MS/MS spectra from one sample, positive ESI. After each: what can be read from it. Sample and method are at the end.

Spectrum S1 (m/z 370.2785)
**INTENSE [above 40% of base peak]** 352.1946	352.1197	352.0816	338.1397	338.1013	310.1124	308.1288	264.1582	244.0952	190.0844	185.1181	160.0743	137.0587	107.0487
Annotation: Tentative composition C17H40NO7+. This ion alone may not settle the call. It comes off at 5.1 min.

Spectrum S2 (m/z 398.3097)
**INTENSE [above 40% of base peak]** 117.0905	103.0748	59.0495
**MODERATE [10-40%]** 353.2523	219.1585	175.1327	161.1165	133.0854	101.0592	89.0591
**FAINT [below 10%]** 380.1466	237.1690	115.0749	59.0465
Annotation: Likely formula C19H40O7 ([M+NH4]+, ion C19H44NO7+). (p = 0.82). It comes off at 5.2 min.
Annotated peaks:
  59.0495 = C3H7O+
  89.0591 = C4H9O2+
  101.0592 = C5H9O2+
  103.0748 = C5H11O2+
  115.0749 = C6H11O2+
  117.0905 = C6H13O2+
  133.0854 = C6H13O3+
  161.1165 = C8H17O3+
  175.1327 = C9H19O3+
  237.1690 = C11H25O5+ (loss of C8H19NO2)
  353.2523 = C17H37O7+ (loss of C2H7N)

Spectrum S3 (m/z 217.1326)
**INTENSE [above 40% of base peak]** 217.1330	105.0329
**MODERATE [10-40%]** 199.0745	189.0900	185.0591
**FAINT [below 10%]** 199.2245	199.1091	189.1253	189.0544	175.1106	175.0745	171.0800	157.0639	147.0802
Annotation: Likely formula C13H16N2O ([M+H]+, ion C13H17N2O+). Likely class: Benzene and substituted derivatives. (p = 0.86). It comes off at 5.4 min.
Annotated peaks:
  105.0329 = C7H5O+ (loss of C6H12N2)
  147.0802 = C10H11O+ (loss of C3H6N2)
  157.0639 = C11H9O+ (loss of C2H8N2)
  171.0800 = C12H11O+ (loss of CH6N2)
  175.1106 = C12H15O+ (loss of CH2N2)
  217.1330 = precursor
Candidates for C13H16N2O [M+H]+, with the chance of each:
  N-(3,4,5,6-tetrahydro-2H-azepin-7-yl)benzamide, O=C(NC1=NCCCCC1)c1ccccc1: 0.15
  N-(1-methylpiperidin-2-ylidene)benzamide, CN1CCCCC1=NC(=O)c1ccccc1: 0.05
  something else: 0.80

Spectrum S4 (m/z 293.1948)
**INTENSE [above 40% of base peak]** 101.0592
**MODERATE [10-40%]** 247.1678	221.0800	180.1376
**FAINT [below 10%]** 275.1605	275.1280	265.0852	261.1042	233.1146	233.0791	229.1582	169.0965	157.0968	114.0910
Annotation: Tentative composition C14H29O6+. A better scan would help confirm this. (p = 0.74). It comes off at 5.6 min.
Annotated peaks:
  101.0592 = C5H9O2+ (loss of C9H20O4)

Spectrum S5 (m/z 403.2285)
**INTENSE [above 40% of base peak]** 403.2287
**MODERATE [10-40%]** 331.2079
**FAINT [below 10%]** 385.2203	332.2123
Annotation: Tentative composition C18H36NaO8+. (p = 0.84). It comes off at 5.9 min.
Annotated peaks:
  331.2079 = C15H32NaO6+ (loss of C3H4O2)
  403.2287 = precursor

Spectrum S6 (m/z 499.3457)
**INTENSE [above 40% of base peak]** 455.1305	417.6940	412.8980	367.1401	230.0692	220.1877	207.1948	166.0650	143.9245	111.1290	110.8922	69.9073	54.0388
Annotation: The ion is C24H51O10+. A better scan would help confirm this. It comes off at 6.0 min.

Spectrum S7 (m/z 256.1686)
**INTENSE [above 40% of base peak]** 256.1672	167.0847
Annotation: The ion is C17H22NO+. Likely class: Benzene and substituted derivatives. A better scan would help confirm this. (p = 0.96). It comes off at 6.0 min.
Annotated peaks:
  167.0847 = C13H11+ (loss of C4H11NO)
  256.1672 = precursor

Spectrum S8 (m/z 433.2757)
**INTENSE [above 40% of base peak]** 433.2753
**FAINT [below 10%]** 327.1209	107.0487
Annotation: Likely formula C20H42O8 ([M+Na]+, ion C20H42NaO8+). This ion alone may not settle the call. (p = 0.84). It comes off at 6.0 min.
Annotated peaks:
  107.0487 = C7H7O+
  433.2753 = precursor

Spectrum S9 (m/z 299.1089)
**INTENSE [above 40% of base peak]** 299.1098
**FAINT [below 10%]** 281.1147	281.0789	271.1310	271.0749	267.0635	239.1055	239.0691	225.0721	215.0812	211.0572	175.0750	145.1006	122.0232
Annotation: Probably not a sample metabolite as such: calcium adduct ion, CaC12H23N2O2S+. (p = 0.50). It comes off at 6.1 min.

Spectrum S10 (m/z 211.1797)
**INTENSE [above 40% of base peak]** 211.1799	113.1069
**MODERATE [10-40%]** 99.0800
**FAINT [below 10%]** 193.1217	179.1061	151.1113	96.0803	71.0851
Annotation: Likely formula C12H22N2O ([M+H]+, ion C12H23N2O+). (p = 0.88). It comes off at 6.1 min.
Annotated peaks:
  71.0851 = C5H11+ (loss of C7H12N2O)
  96.0803 = C6H10N+ (loss of C6H13NO)
  99.0800 = C6H11O+ (loss of C6H12N2)
  113.1069 = C6H13N2+ (loss of C6H10O)
  151.1113 = C10H15O+ (loss of C2H8N2)
  211.1799 = precursor
Candidates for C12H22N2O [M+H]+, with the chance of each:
  N-(5-cyanopentyl)hexanamide, CCCCCC(=O)NCCCCCC#N: 0.28
  CC(C)(C)CC(=O)N1CCC2CNCC21: 0.05
  something else: 0.67

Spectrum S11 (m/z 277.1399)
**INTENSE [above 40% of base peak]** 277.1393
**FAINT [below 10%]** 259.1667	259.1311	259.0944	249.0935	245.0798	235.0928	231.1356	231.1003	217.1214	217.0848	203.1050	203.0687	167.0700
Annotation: The ion is C14H22NaO4+. This ion alone may not settle the call. It comes off at 6.1 min.

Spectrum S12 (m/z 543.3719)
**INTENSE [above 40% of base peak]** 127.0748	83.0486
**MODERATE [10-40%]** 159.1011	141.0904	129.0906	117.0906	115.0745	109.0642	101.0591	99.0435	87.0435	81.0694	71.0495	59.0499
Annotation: Tentative composition C26H55O11+. (p = 0.76). It comes off at 6.2 min.
Annotated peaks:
  71.0495 = C4H7O+
  81.0694 = C6H9+
  83.0486 = C5H7O+
  87.0435 = C4H7O2+
  99.0435 = C5H7O2+
  101.0591 = C5H9O2+
  109.0642 = C7H9O+
  115.0745 = C6H11O2+
  117.0906 = C6H13O2+
  127.0748 = C7H11O2+
  129.0906 = C7H13O2+
  141.0904 = C8H13O2+
  159.1011 = C8H15O3+

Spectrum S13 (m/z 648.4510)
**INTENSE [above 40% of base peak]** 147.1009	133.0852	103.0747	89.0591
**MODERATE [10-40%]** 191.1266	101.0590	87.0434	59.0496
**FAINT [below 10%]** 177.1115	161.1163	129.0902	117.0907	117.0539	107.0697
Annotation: Likely formula C30H62O13 ([M+NH4]+, ion C30H66NO13+). Likely class: Organooxygen compounds. (p = 0.87). It comes off at 6.3 min.
Annotated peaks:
  59.0496 = C3H7O+
  87.0434 = C4H7O2+
  89.0591 = C4H9O2+
  101.0590 = C5H9O2+
  103.0747 = C5H11O2+
  107.0697 = C4H11O3+
  117.0539 = C5H9O3+
  117.0907 = C6H13O2+
  129.0902 = C7H13O2+
  133.0852 = C6H13O3+
  147.1009 = C7H15O3+
  161.1163 = C8H17O3+
  177.1115 = C8H17O4+
  191.1266 = C9H19O4+

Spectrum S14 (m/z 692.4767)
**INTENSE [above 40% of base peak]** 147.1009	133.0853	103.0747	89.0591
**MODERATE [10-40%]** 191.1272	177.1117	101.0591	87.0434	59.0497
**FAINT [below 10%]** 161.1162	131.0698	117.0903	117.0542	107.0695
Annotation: Likely formula C32H66O14 ([M+NH4]+, ion C32H70NO14+). Likely class: Organooxygen compounds. (p = 0.80). It comes off at 6.3 min.
Annotated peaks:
  59.0497 = C3H7O+
  87.0434 = C4H7O2+
  89.0591 = C4H9O2+
  101.0591 = C5H9O2+
  103.0747 = C5H11O2+
  107.0695 = C4H11O3+
  117.0542 = C5H9O3+
  117.0903 = C6H13O2+
  131.0698 = C6H11O3+
  133.0853 = C6H13O3+
  147.1009 = C7H15O3+
  161.1162 = C8H17O3+
  177.1117 = C8H17O4+
  191.1272 = C9H19O4+

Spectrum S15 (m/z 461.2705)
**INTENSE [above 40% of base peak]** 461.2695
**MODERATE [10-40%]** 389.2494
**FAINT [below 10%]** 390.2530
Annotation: [M+Na]+ of C21H42O9; a weak lead is CCCCCCOCCOCCOCCOCCOCCOCCOCCC(=O)O or something close to it. Likely class: Carboxylic acids and derivatives. (p = 0.51). It comes off at 6.6 min.
Annotated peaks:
  389.2494 = C18H38NaO7+ (loss of C3H4O2)
  461.2695 = precursor
Candidates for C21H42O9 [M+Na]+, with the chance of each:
  CCCCCCOCCOCCOCCOCCOCCOCCOCCC(=O)O: 0.38
  CC(O)COC(C)COC(C)COC(C)COC(C)COC(C)COCCC(=O)O: 0.17
  CC(O)COC(C)COC(C)COC(C)COC(C)COC(C)COC(C)C(=O)O (in silico): 0.03
  something else: 0.42

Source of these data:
Source given for the study: environmental samples
Instrument: LTQ Orbitrap Elite
Run details: material: sea spray aerosol on filter
Title: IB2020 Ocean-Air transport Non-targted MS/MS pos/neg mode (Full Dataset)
